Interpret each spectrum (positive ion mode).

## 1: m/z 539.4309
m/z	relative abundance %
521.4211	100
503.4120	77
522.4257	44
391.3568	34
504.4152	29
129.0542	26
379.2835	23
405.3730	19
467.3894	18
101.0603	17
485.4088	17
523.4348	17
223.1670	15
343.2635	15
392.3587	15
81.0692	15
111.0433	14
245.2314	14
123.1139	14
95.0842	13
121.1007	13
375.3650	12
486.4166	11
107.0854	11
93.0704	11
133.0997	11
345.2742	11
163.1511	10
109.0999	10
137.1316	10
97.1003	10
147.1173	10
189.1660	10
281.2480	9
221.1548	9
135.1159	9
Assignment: Tentative composition C32H59O6+. tR 637 s.

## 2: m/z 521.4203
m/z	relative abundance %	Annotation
521.4201	100	C32H57O5+ precursor
503.4117	69
391.3562	45	C26H47O2+ (loss of C6H10O3)
129.0543	43	C6H9O3+
223.1695	32	C14H23O2+
101.0598	30	C5H9O2+
111.0442	30	C6H7O2+
405.3762	22
379.2827	21
504.4150	20
375.3631	19	C26H47O+ (loss of C6H10O4)
263.2376	18	C18H31O+
485.3978	16	C32H53O3+ (loss of 2 H2O)
343.2668	14
97.1009	13	C7H13+
392.3579	13
83.0848	12	C6H11+
467.3890	12	C32H51O2+ (loss of 3 H2O)
184.0748	12
149.1327	11	C11H17+
95.0860	10	C7H11+
501.3975	10
135.1166	10	C10H15+
121.1017	10	C9H13+
345.2816	9
519.4079	9
111.1178	9	C8H15+
376.3654	8
457.4049	8	C31H53O2+ (loss of CH2O2 + H2O)
468.3951	8	C32H52O2+•
406.3728	8
193.1586	7	C13H21O+
393.3716	7	C26H49O2+ (loss of C6H8O3)
361.2781	7
319.2672	7
123.1149	7
Assignment: Tentative composition C32H57O5+. A better scan would help confirm this. tR 637 s.

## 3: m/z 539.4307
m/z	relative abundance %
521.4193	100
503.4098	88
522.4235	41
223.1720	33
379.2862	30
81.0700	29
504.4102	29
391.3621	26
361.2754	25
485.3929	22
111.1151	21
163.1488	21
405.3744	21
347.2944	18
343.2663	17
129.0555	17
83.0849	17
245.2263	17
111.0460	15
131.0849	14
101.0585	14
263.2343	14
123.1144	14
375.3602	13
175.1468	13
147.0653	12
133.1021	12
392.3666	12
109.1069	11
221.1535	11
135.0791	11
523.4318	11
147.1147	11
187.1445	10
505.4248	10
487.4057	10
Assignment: C32H59O6+; most likely C32H58O6 as [M+H]+. No structure assigned. tR 637 s.

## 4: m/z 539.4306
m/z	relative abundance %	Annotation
521.4203	100	C32H57O5+ (loss of H2O)
503.4109	92	C32H55O4+ (loss of 2 H2O)
379.2830	39
504.4147	38
223.1703	33	C14H23O2+
522.4253	28
133.1009	25	C10H13+
391.3573	24	C26H47O2+ (loss of C6H12O4)
111.0429	21
263.2364	21	C18H31O+
81.0695	21	C6H9+
485.4011	15
392.3617	15
101.0609	15
457.4047	14	C31H53O2+ (loss of CH6O4)
129.0534	13
111.1171	13	C8H15+
245.2308	12
135.1178	12	C10H15+
83.0864	11	C6H11+
505.4232	11
121.1020	11	C9H13+
95.0871	11
343.2650	11
161.1337	10
375.3636	10
147.1181	10
97.1002	10	C7H13+
380.2896	10
149.1309	10
177.1612	10
241.1835	9
467.3863	9
523.4180	8
539.4315	8	C32H59O6+ precursor
333.2855	8
Assignment: Tentative composition C32H59O6+. tR 638 s.

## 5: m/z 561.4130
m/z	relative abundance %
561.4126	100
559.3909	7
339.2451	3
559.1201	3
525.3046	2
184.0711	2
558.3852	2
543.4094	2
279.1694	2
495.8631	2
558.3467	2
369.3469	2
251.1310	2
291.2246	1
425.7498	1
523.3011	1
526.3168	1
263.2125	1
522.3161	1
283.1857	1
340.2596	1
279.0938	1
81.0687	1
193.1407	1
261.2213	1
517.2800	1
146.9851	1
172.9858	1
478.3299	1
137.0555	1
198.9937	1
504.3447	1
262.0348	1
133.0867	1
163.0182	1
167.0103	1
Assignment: Tentative composition C32H58NaO6+. Another ion of the same compound would help confirm this. tR 639 s.

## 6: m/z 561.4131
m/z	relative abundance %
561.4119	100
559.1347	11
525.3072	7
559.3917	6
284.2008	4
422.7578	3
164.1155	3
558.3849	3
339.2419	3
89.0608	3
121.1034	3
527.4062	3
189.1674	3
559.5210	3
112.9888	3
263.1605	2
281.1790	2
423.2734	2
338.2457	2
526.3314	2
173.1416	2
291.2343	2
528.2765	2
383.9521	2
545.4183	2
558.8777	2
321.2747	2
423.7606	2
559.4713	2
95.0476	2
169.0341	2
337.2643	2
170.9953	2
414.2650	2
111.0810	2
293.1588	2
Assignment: Tentative composition C32H58NaO6+. Another ion of the same compound would help confirm this. tR 640 s.

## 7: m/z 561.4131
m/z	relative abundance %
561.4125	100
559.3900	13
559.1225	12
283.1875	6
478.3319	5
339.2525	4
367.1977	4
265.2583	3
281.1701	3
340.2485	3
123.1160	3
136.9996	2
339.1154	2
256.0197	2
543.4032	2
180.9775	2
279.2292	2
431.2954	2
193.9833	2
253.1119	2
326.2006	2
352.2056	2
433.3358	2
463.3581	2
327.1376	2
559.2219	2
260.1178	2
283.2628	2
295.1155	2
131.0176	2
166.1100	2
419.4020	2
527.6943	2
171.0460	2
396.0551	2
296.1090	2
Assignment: Tentative composition C32H58NaO6+. Another ion of the same compound would help confirm this. tR 640 s.

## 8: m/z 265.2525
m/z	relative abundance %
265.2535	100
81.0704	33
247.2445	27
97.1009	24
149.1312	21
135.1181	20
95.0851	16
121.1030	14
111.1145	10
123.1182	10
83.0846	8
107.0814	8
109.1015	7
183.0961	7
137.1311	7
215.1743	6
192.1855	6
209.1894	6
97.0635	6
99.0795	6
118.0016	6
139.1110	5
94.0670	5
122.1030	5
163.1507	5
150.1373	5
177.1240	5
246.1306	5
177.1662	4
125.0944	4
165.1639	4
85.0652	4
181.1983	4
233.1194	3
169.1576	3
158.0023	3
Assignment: Ion formula C18H33O+; adduct and structure open. A better scan would help confirm this. tR 642 s.

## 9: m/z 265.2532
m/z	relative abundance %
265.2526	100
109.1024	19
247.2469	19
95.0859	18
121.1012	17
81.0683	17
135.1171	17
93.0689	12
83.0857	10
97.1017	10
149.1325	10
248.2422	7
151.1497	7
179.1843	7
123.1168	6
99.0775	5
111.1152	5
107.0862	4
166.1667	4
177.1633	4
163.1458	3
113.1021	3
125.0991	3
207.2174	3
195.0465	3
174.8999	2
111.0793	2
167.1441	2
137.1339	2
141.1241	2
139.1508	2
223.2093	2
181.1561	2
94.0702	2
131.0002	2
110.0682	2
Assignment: Ion formula C18H33O+; adduct and structure open. A better scan would help confirm this. tR 644 s.

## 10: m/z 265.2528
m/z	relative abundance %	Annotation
265.2542	100	C18H33O+ precursor
247.2417	43	C18H31+ (loss of H2O)
95.0854	21	C7H11+ (loss of C11H22O)
135.1165	18	C10H15+ (loss of C8H18O)
81.0695	16	C6H9+ (loss of C12H24O)
111.1179	14
123.1167	14	C9H15+ (loss of C9H18O)
83.0849	13	C6H11+ (loss of C12H22O)
121.1007	11	C9H13+ (loss of C9H20O)
163.1474	9	C12H19+ (loss of C6H14O)
137.1329	9	C10H17+ (loss of C8H16O)
248.2448	7
149.1312	7
97.1018	7	C7H13+ (loss of C11H20O)
109.1024	6
151.1517	5
125.1344	5
107.0849	5	C8H11+ (loss of C10H22O)
122.1057	4
93.0691	4	C7H9+ (loss of C11H24O)
125.0972	4
139.1110	4	C9H15O+ (loss of C9H18)
79.0546	3	C6H7+ (loss of C12H26O)
96.0860	3
97.0633	2
94.0711	2
98.1058	2
155.0968	2
167.1897	2
195.1790	2
150.1318	2
207.1371	2
221.2297	2
157.1648	2
193.1941	2
135.1444	2
Assignment: Ion formula C18H33O+; adduct and structure open. Class: Fatty Acyls. tR 645 s.

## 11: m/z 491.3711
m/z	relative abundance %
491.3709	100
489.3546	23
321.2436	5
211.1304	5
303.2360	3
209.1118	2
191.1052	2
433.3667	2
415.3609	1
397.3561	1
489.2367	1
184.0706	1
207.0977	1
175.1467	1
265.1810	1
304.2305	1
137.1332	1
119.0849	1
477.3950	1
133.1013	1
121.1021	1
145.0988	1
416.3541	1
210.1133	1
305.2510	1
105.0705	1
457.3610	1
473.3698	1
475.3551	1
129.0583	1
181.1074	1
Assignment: C28H52NaO5+; most likely C28H52O5 as [M+Na]+. No structure assigned. tR 646 s.

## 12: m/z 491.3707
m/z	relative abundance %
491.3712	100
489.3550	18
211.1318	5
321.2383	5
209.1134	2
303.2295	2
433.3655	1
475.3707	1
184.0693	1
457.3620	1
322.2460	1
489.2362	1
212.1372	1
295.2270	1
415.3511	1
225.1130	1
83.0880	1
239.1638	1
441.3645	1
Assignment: Tentative composition C28H52NaO5+. Another ion of the same compound would help confirm this. tR 647 s.

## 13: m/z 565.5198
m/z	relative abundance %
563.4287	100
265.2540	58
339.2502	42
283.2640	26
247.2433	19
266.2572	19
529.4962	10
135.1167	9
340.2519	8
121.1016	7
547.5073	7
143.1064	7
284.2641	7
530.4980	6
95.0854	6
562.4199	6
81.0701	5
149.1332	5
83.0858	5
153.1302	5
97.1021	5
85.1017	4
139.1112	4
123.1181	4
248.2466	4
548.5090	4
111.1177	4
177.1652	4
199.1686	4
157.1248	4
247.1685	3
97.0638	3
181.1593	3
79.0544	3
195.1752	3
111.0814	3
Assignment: Tentative composition C36H69O4+. tR 647 s.

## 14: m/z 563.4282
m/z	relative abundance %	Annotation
563.4295	100	C32H60NaO6+ precursor
339.2505	29	C18H36NaO4+
265.2538	10
561.4099	9
340.2525	6
247.1669	4	C14H24NaO2+
283.2598	4
367.1954	2
547.5010	2
247.2437	2
525.3069	2
163.1501	2
199.1726	2
281.1777	2
529.4944	1
123.1226	1
266.2563	1
560.4054	1
166.0937	1
213.1875	1
548.5158	1
97.0975	1
171.1378	1
341.2466	1
149.1299	1
184.0722	1
337.2290	1
431.2971	1
248.1702	1
546.4358	1
139.1125	1
177.1635	1
151.1499	1
93.0689	1
422.7539	1
363.6776	1
Assignment: C32H60NaO6+; most likely C32H60O6 as [M+Na]+. No structure assigned. A better scan would help confirm this. tR 648 s.

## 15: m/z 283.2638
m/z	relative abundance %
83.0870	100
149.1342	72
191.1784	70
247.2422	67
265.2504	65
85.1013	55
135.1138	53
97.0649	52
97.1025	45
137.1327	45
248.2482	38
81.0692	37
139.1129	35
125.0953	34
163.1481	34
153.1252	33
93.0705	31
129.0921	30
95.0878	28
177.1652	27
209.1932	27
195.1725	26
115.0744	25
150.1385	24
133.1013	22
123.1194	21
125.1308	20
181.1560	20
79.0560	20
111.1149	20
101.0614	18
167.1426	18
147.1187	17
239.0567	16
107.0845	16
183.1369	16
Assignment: Ion formula C18H35O2+; adduct and structure open. A better scan would help confirm this. tR 649 s.

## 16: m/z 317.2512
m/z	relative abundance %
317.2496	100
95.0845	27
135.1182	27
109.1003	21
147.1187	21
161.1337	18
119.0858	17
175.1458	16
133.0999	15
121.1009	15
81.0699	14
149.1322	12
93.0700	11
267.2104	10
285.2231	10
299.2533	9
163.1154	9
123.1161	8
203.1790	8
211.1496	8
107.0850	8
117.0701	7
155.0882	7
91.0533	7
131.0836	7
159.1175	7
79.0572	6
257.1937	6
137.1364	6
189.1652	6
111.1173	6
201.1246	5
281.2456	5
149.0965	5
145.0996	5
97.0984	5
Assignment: Fragments with one fitting formula: 117.0701 C9H9+, 111.1173 C8H15+, 93.0700 C7H9+, 81.0699 C6H9+. Formula: undetermined. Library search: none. tR 650 s.

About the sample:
Source: Homo sapiens
Mass spectrometer: maXis 4G
Preparation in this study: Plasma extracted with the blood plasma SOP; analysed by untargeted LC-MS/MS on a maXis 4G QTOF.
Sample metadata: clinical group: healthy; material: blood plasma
Title: Nobel twin study blood plasma
Tags: blood, serum, twins, NAFLD, Cirrhosis
